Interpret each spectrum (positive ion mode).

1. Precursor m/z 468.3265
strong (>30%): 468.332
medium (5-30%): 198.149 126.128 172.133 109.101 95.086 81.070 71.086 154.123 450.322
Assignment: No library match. No confident formula. Small ions: 126.128 C8H16N+, 109.101 C8H13+, 95.086 C7H11+, 81.070 C6H9+, 71.086 C5H11+. RT = 5.0 min

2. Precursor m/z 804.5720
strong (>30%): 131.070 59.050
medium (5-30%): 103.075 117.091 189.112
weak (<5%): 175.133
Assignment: Ion formula probably C39H82NO15+. Estimated probability 0.69. RT = 5.1 min.
Possible structures for C39H78O15 [M+NH4]+ (probability): CC(O)COC(C)COC(C)COC(C)COC(C)COC(C)COC(C)COC(C)COC(C)COC(C)COC(C)COC(C)COC(C)C(=O)O (in silico) (0.11); CC(O)COC(C)COC(C)COC(C)COC(C)COC(C)COC(C)COC(C)COC(C)COC(C)COC(C)COC(C)COCCC(=O)O (0.06); none of these (0.83)
Assigned peaks: m/z 59.050 C3H7O+; m/z 103.075 C5H11O2+; m/z 117.091 C6H13O2+; m/z 131.070 C6H11O3+; m/z 175.133 C9H19O3+; m/z 189.112 C9H17O4+

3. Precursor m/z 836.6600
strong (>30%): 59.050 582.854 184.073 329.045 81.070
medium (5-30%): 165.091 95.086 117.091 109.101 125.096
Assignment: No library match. No confident formula. Small ions: 109.101 C8H13+, 95.086 C7H11+, 81.070 C6H9+, 59.050 C3H7O+. RT = 5.1 min

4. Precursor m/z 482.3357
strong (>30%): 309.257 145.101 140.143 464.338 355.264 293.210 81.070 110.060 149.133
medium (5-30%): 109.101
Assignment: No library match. No confident formula. Small ions: 149.133 C11H17+, 145.101 C11H13+, 140.143 C9H18N+, 109.101 C8H13+, 81.070 C6H9+. RT = 5.1 min

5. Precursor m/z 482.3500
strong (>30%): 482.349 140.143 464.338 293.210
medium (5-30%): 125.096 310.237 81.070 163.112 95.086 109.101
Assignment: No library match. Candidate ion formulas, none certain: C27H48NO6+ (96% of fragment height). The first would be C27H47NO6 as [M+H]+. Assuming C27H48NO6+: assigned ions: 464.338 C27H46NO5+, 310.237 C18H32NO3+, 293.210 C18H29O3+, 163.112 C11H15O+, 140.143 C9H18N+, 109.101 C8H13+, 95.086 C7H11+, 81.070 C6H9+. RT = 5.2 min

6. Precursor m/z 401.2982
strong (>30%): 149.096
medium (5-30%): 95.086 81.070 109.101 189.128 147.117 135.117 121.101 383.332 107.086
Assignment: Ion C21H41N2O5+, likely [M+H]+ of C21H40N2O5; structure open. A better scan would help confirm this. Estimated probability 0.81. RT = 5.2 min.
Possible structures for C21H40N2O5 [M+H]+ (probability): CCCCCCCCCCCCCC(O)CC(=O)NCC(=O)NC(C)C(=O)O (in silico) (0.16); none of these (0.84)
Assigned peaks: m/z 81.070 C6H9+; m/z 95.086 C7H11+; m/z 107.086 C8H11+; m/z 109.101 C8H13+; m/z 147.117 C11H15+; m/z 149.096 C10H13O+; m/z 189.128 C13H17O+

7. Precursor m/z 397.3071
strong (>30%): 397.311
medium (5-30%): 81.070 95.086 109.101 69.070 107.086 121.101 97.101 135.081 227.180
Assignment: Ion formula probably C27H41O2+. A better scan would help confirm this. Estimated probability 0.84. RT = 5.2 min.
Assigned peaks: m/z 69.070 C5H9+; m/z 81.070 C6H9+; m/z 95.086 C7H11+; m/z 97.101 C7H13+; m/z 107.086 C8H11+; m/z 109.101 C8H13+; m/z 135.081 C9H11O+; m/z 227.180 C17H23+; m/z 397.311 C27H41O2+ precursor

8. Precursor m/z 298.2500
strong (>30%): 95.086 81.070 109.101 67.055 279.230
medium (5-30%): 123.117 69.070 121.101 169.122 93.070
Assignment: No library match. No confident formula. Small ions: 123.117 C9H15+, 109.101 C8H13+, 95.086 C7H11+, 93.070 C7H9+, 81.070 C6H9+, 69.070 C5H9+, 67.055 C5H7+. RT = 5.3 min

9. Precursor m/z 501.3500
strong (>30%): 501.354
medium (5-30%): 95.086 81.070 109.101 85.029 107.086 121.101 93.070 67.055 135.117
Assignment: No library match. No confident formula. Small ions: 109.101 C8H13+, 107.086 C8H11+, 95.086 C7H11+, 93.070 C7H9+, 85.029 C4H5O2+, 81.070 C6H9+, 67.055 C5H7+. RT = 5.5 min

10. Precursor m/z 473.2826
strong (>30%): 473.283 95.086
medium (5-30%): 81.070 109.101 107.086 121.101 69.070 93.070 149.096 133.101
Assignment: Ion formula probably C28H42O4P+. A better scan would help confirm this. Estimated probability 0.63. RT = 5.5 min.
Possible structures for C28H41O4P [M+H]+ (probability): CC(C)(C)c1cc2c(c(C(C)(C)C)c1)OP(=O)(O)Oc1c-2cc(C(C)(C)C)cc1C(C)(C)C (0.27); none of these (0.73)
Assigned peaks: m/z 69.070 C5H9+; m/z 81.070 C6H9+; m/z 93.070 C7H9+; m/z 95.086 C7H11+; m/z 107.086 C8H11+; m/z 109.101 C8H13+; m/z 149.096 C10H13O+; m/z 473.283 C28H42O4P+ precursor

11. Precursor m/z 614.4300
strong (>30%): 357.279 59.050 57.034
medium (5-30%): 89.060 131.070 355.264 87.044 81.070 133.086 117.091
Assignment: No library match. No confident formula. Small ions: 89.060 C4H9O2+, 87.044 C4H7O2+, 81.070 C6H9+, 59.050 C3H7O+, 57.034 C3H5O+. RT = 5.5 min

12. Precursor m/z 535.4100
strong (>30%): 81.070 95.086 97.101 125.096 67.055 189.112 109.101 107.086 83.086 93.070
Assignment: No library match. Candidate ion formulas, none certain: C31H55N2O5+ (95% of fragment height). Assuming C31H55N2O5+: main product ions: 189.112 C9H17O4+, 109.101 C8H13+, 107.086 C8H11+, 97.101 C7H13+, 95.086 C7H11+, 93.070 C7H9+, 83.086 C6H11+, 81.070 C6H9+, 67.055 C5H7+. RT = 5.5 min

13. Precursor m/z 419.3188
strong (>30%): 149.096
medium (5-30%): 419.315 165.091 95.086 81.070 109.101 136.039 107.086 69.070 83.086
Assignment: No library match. Candidate ion formulas, none certain: C23H47O4S+ (87% of fragment height). Small ions: 109.101 C8H13+, 107.086 C8H11+, 95.086 C7H11+, 83.086 C6H11+, 81.070 C6H9+, 69.070 C5H9+. RT = 5.6 min

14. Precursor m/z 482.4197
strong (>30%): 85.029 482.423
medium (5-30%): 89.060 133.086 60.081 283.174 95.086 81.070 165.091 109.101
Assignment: Ion formula probably C29H56NO4+. Estimated probability 0.65. RT = 5.6 min.
Assigned peaks: m/z 60.081 C3H10N+; m/z 81.070 C6H9+; m/z 85.029 C4H5O2+; m/z 95.086 C7H11+; m/z 109.101 C8H13+; m/z 165.091 C10H13O2+; m/z 482.423 C29H56NO4+ precursor

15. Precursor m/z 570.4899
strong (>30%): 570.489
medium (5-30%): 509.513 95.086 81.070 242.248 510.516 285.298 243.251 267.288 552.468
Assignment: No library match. No confident formula. Small ions: 95.086 C7H11+, 81.070 C6H9+. RT = 5.9 min

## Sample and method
Organism or sample type: Homo sapiens
Mass spectrometer: Q Exactive
Preparation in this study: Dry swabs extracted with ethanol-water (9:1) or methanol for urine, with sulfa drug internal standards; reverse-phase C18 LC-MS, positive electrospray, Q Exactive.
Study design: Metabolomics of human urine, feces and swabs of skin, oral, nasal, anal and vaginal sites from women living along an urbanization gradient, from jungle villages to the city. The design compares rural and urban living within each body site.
Sample metadata: method: C18 positive ESI, Q Exactive; material: feces; clinical group: healthy; extract: ethanol-water (9:1)
Title: Amerindians UrbanizationGradient
Repository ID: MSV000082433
